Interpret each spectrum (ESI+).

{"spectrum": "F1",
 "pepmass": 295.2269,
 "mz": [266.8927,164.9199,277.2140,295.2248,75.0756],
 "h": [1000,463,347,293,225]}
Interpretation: Tentative composition C18H31O3+. Much of the strong signal is not assigned to this ion. The spectrum may be mixed. It comes off at 1400 s. Collision energy 25.

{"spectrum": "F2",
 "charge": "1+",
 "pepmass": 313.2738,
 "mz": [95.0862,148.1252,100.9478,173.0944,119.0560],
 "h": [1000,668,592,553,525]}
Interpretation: The ion is C19H37O3+. Much of the strong signal is not assigned to this ion. It comes off at 1400 s. Collision energy 25.

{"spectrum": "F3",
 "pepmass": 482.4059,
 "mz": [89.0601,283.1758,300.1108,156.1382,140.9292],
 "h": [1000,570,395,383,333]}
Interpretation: The ion is C25H56NO7+. A better scan would help confirm this. It comes off at 1400 s. Collision energy 25.
Fragment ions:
- m/z 283.1758 C12H27O7+
- m/z 156.1382 C9H18NO+

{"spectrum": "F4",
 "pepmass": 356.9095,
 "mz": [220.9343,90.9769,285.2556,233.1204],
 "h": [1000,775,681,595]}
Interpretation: Likely inorganic or metal-containing ion. A better scan would help confirm this. It comes off at 1400 s. Collision energy 25.

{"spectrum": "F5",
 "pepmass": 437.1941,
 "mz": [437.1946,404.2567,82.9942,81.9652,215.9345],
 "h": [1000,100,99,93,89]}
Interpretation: Tentative composition C24H30NaO6+. This ion alone may not settle the call. It comes off at 1401 s. Collision energy 25.

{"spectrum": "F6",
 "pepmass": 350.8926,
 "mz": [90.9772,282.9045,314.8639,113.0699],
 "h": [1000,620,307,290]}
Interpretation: Likely inorganic or metal-containing ion. It comes off at 1401 s. Collision energy 25.

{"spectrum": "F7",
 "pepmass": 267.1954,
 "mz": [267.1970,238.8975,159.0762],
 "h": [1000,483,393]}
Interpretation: Tentative composition C16H27O3+. A better scan would help confirm this. It comes off at 1401 s. Collision energy 25.

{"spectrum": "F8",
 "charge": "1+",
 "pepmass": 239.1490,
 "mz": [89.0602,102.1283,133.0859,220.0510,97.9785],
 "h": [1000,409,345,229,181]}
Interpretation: [M+H]+ of C10H22O6; best candidate, uncertain: pentaethylene glycol, OCCOCCOCCOCCOCCO. The spectrum may be mixed. It comes off at 1402 s. Collision energy 25.
Ranked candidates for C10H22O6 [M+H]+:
- pentaethylene glycol, OCCOCCOCCOCCOCCO: 67%
- not listed: 33%
Fragment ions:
- m/z 133.0859 C6H13O3+
- m/z 89.0602 C4H9O2+

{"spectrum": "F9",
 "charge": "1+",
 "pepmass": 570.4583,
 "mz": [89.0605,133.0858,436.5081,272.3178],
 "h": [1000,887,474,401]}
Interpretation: Tentative composition C29H64NO9+. It comes off at 1402 s. Collision energy 25.
Fragment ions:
- m/z 133.0858 C6H13O3+
- m/z 89.0605 C4H9O2+

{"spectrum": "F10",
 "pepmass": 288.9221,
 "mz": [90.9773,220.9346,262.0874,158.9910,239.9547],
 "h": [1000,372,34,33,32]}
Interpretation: Likely inorganic or metal-containing ion. It comes off at 1402 s. Collision energy 25.

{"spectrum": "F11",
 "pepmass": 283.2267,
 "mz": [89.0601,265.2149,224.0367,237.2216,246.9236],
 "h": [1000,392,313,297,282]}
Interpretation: Tentative composition C17H31O3+. The spectrum may be mixed. It comes off at 1403 s. Collision energy 25.
Ranked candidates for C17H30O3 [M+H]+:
- 5-hydroxy-3,4-dimethyl-5-undecylfuran-2-one, CCCCCCCCCCCC1(O)OC(=O)C(C)=C1C: 7%
- 5-decyl-3-ethyl-4-hydroxy-5-methylfuran-2-one, CCCCCCCCCCC1(C)OC(=O)C(CC)=C1O: 5%
- not listed: 88%
Fragment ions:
- m/z 237.2216 C16H29O+

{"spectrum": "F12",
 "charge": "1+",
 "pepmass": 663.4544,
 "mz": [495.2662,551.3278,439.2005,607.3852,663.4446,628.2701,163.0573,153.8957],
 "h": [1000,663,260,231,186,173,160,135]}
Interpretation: The ion is C42H64O4P+. A better scan would help confirm this. It comes off at 1403 s. Collision energy 25.

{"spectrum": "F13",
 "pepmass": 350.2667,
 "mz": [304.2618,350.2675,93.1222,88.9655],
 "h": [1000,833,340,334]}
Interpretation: Tentative composition C19H37NNaO3+. A better scan would help confirm this. It comes off at 1403 s. Collision energy 25.
Ranked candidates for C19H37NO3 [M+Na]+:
- Val-C14:0, CCCCCCCCCCCCCC(=O)NC(C(=O)O)C(C)C: 9%
- Ala-C16:0, CCCCCCCCCCCCCCCC(=O)NC(C)C(=O)O: 4%
- not listed: 87%
Fragment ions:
- m/z 350.2675 precursor
- m/z 304.2618 C18H35NNaO+

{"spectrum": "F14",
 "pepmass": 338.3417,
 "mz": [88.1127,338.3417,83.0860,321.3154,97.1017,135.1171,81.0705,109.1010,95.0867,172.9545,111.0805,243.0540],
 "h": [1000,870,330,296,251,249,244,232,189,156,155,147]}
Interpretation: Probably FA 22:1 amide, C22H43NO, as [M+H]+. It comes off at 1404 s. Collision energy 25.
Fragment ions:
- m/z 338.3417 precursor
- m/z 135.1171 C10H15+
- m/z 111.0805 C7H11O+
- m/z 109.1010 C8H13+
- m/z 97.1017 C7H13+
- m/z 95.0867 C7H11+
- m/z 88.1127 C5H14N+
- m/z 83.0860 C6H11+
- m/z 81.0705 C6H9+

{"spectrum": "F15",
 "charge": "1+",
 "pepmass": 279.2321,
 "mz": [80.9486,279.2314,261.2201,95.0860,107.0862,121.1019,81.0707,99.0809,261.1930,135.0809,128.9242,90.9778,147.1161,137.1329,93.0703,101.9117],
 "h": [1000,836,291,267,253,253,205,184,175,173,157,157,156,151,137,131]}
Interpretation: Low-mass fragments fit 137.1329 C10H17+, 135.0809 C9H11O+, 121.1019 C9H13+, 107.0862 C8H11+, 99.0809 C6H11O+, 95.0860 C7H11+, 93.0703 C7H9+, 81.0707 C6H9+. No confident formula. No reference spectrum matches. The spectrum may be mixed. It comes off at 1404 s. Collision energy 25.

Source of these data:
Source: Homo sapiens
Mass spectrometer: Thermo Q Exactive Orbitrap
This injection: blank injection
Run details: material: renal cancer cells; medium: DMEM with 10% fetal bovine serum; extract: methanol-chloroform lipid extraction; genotype: control shRNA (shNC); method: positive ion mode; strain: RCC4
Data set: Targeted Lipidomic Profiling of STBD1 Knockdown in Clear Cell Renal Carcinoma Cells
